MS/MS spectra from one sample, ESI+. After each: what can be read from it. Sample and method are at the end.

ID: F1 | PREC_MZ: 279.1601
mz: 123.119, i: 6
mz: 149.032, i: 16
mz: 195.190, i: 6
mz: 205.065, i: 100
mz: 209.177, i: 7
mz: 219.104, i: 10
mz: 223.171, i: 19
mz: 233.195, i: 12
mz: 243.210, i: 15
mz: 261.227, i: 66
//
Ion formula C16H23O4+; adduct and structure open. A better scan would help confirm this. Some main peaks are unassigned, so the spectrum may be mixed. Eluted at 11.8 min.

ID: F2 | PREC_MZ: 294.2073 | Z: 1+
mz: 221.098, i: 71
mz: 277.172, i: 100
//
Ion formula C17H28NO3+; adduct and structure open. A better scan would help confirm this. Some main peaks are unassigned, so the spectrum may be mixed. Eluted at 11.9 min.

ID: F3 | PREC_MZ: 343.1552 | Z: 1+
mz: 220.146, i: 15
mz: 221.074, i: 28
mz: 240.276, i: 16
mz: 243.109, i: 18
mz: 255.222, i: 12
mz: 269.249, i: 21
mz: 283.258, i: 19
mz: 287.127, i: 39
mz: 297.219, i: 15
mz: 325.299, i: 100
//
Tentative composition C20H23O5+. Some main peaks are unassigned, so the spectrum may be mixed. Eluted at 12.0 min.

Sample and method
Organism or sample type: Homo sapiens
Acquired on: LTQ Orbitrap Velos
Time: 0 h
Material: primary lung fibroblasts
Method: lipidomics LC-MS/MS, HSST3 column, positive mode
Treatment: mock infection (control)
Data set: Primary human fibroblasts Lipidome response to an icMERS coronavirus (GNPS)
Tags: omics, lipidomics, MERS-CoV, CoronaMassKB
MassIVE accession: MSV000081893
